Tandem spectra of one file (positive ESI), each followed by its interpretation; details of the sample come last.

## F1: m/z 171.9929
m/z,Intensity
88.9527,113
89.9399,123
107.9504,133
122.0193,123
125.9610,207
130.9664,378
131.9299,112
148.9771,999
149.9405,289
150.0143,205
Likely inorganic or metal-containing ion. Confidence 0.80. Retention time: 0.7 min.

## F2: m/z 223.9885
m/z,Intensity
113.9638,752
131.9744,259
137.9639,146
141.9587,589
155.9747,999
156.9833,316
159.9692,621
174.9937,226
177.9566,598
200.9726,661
Likely inorganic or metal-containing ion. Confidence 0.80. Retention time: 0.7 min.

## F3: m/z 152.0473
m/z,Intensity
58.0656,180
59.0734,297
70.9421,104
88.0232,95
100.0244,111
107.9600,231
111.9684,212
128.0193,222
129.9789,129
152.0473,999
No annotation. Retention time: 0.7 min.

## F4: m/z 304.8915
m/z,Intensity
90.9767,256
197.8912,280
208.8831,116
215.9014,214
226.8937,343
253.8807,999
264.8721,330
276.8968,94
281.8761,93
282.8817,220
Likely inorganic or metal-containing ion. Confidence 0.80. Retention time: 0.7 min.

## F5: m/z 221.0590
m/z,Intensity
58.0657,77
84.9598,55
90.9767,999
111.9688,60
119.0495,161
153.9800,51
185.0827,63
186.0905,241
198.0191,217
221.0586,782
Composition C10H10ClN4+; not identified further. A better scan would help confirm this. Much of the strong signal is not assigned to this ion. Retention time: 0.7 min.

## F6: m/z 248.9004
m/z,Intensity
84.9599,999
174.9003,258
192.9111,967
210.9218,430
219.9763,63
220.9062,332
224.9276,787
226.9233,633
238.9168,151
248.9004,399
Likely inorganic or metal-containing ion. Confidence 0.80. Retention time: 0.7 min.

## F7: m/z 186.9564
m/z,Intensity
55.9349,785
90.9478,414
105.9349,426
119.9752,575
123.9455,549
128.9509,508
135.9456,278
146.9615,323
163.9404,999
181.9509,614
Likely inorganic or metal-containing ion. Confidence 0.80. Retention time: 0.7 min.

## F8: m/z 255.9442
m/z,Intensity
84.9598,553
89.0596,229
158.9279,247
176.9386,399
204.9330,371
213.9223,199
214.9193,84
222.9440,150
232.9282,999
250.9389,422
Likely inorganic or metal-containing ion. Confidence 0.80. Retention time: 0.7 min.

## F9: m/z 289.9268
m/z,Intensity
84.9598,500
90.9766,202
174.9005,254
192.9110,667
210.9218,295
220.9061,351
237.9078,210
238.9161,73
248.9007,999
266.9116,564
Likely inorganic or metal-containing ion. Confidence 0.80. Retention time: 0.8 min.

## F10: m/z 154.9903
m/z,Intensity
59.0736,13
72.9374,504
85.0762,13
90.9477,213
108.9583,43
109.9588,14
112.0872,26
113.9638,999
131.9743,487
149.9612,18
Likely inorganic or metal-containing ion. Confidence 0.80. Retention time: 0.8 min.

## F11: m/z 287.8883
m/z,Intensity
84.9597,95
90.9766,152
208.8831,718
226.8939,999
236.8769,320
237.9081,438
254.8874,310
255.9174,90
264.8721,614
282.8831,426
Likely inorganic or metal-containing ion. Confidence 0.80. Retention time: 0.8 min.

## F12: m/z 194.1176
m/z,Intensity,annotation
58.0656,157,C3H8N+
89.0599,37,
108.9611,31,
109.9587,132,
135.0441,503,C8H7O2+ (C3H9N lost)
153.0275,71,
153.9484,33,
171.0381,101,
171.9586,32,
194.1177,999,C11H16NO2+ precursor
Tentative composition C11H16NO2+. Confidence 0.88. Retention time: 0.8 min.
Possible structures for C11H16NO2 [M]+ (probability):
  (4-carboxyphenyl)methyl-trimethylazanium, C[N+](C)(C)Cc1ccc(C(=O)O)cc1 0.26
  (3-carboxyphenyl)methyl-trimethylazanium, C[N+](C)(C)Cc1cccc(C(=O)O)c1 0.03
  not listed 0.71

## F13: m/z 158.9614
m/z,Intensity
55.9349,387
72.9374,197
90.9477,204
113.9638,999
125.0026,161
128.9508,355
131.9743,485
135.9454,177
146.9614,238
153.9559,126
Likely inorganic or metal-containing ion. Confidence 0.80. Retention time: 0.8 min.

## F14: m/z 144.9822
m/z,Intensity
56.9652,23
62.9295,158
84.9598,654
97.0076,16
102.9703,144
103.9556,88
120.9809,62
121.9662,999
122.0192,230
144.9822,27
Likely inorganic or metal-containing ion. Confidence 0.80. Retention time: 0.8 min.

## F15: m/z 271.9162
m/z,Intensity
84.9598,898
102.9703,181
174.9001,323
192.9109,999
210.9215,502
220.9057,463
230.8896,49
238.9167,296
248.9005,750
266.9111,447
Likely inorganic or metal-containing ion. Confidence 0.80. Retention time: 0.8 min.

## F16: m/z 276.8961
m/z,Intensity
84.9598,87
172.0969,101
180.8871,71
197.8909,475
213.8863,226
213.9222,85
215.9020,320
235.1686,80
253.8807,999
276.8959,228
Likely inorganic or metal-containing ion. Confidence 0.80. Retention time: 0.8 min.

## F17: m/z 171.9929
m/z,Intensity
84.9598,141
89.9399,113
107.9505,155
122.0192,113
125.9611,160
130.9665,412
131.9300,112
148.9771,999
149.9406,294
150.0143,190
Likely inorganic or metal-containing ion. A better scan would help confirm this. Confidence 0.78. Retention time: 0.8 min.

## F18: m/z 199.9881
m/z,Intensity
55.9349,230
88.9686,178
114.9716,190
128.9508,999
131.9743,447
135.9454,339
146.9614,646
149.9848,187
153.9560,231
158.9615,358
Likely inorganic or metal-containing ion. Confidence 0.80. Retention time: 0.8 min.

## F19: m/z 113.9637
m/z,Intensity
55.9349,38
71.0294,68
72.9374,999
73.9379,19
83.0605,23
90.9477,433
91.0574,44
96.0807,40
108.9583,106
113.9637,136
Reads as iron adduct ion (FeC2H4NO+). Confidence 0.97. Retention time: 0.9 min.

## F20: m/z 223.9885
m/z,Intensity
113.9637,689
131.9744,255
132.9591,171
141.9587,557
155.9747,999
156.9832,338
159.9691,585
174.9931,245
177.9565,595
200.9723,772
Likely inorganic or metal-containing ion. Confidence 0.80. Retention time: 0.9 min.

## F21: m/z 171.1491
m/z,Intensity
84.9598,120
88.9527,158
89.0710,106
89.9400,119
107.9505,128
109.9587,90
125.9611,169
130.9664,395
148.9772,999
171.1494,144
Tentative composition C9H19N2O+. Much of the strong signal is not assigned to this ion. Retention time: 0.9 min.

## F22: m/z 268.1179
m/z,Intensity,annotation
152.1074,377,C9H14NO+
178.0865,90,C10H12NO2+ (C3H6O3 lost)
204.1021,198,C12H14NO2+ (CH2O2 + H2O lost)
216.8909,101,
222.1126,106,C12H16NO3+ (CH2O2 lost)
234.9019,67,
244.8862,288,
250.1072,999,C13H16NO4+ (H2O lost)
251.1091,66,
268.1177,178,C13H18NO5+ precursor
C13H18NO5+; most likely C13H17NO5 as [M+H]+. No structure assigned. Confidence 0.86. Retention time: 0.9 min.

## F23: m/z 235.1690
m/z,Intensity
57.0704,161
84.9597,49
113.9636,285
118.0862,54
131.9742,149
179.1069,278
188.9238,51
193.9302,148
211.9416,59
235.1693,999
Likely 3,5-Ditert-butyl-4-hydroxybenzaldehyde, CC(C)(C)c1cc(C=O)cc(C(C)(C)C)c1O (C15H22O2, [M+H]+). Retention time: 0.9 min.

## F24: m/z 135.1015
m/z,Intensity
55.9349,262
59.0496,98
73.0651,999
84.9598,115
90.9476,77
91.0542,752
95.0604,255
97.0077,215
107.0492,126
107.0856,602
C6H15O3+; most likely C6H14O3 as [M+H]+. No structure assigned. Much of the strong signal is not assigned to this ion. Retention time: 0.9 min.

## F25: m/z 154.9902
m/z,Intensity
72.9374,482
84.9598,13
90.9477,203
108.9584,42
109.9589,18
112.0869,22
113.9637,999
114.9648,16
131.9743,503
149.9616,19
Likely inorganic or metal-containing ion. Confidence 0.80. Retention time: 0.9 min.

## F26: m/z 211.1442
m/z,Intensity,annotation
70.0654,479,C4H8N+
80.9481,83,
86.0964,577,C5H12N+
98.0604,87,C5H8NO+
99.0441,227,C5H7O2+
105.0336,505,C7H5O+
114.0550,463,C5H8NO2+ (C6H11N lost)
149.0596,668,
183.1491,108,C10H19N2O+ (CO lost)
211.1445,999,C11H19N2O2+ precursor
Composition C11H19N2O2+; not identified further. Class: Carboxylic acids and derivatives. Confidence 1.00. Retention time: 1.0 min.

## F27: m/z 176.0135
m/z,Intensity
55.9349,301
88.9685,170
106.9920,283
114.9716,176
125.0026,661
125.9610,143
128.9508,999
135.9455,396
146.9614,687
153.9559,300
No confident match or formula. Retention time: 1.0 min.

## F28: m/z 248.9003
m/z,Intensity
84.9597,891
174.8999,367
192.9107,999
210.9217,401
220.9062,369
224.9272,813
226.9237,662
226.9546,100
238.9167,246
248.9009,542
Likely inorganic or metal-containing ion. Confidence 0.80. Retention time: 1.0 min.

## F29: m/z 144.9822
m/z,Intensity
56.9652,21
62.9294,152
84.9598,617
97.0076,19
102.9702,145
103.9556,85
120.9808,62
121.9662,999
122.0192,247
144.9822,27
Likely inorganic or metal-containing ion. Confidence 0.80. Retention time: 1.0 min.

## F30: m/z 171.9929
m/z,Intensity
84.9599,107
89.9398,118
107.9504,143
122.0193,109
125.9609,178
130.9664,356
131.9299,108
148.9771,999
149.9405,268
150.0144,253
Likely inorganic or metal-containing ion. A better scan would help confirm this. Confidence 0.78. Retention time: 1.0 min.

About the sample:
Instrument: Q Exactive
Preparation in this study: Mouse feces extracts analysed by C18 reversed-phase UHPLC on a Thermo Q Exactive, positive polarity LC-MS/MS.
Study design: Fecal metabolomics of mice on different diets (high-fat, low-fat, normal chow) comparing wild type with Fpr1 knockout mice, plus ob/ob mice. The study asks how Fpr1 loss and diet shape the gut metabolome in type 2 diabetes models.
Sample: run type: standard
Study: SEED - Fpr1
Repository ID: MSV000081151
